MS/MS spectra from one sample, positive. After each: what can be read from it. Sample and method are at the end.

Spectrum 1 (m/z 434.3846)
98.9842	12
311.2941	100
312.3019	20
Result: The ion is C24H52NO5+. Some main peaks are unassigned, so the spectrum may be mixed. It comes off at 7.0 min.

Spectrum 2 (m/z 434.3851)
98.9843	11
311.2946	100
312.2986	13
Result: The ion is C24H52NO5+. A better scan would help confirm this. Some main peaks are unassigned, so the spectrum may be mixed. It comes off at 7.0 min.

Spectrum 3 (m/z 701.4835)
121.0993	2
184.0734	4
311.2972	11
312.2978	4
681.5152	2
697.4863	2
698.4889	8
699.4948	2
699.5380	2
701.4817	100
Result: Unknown. It comes off at 7.0 min.

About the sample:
Species: Homo sapiens
Acquired on: maXis
Extract: 90% ethanol
Material: feces (swab extract)
Method: RP C18 LC-MS/MS positive, maXis qTOF
Dataset: AMG 500 antibiotics 09222016
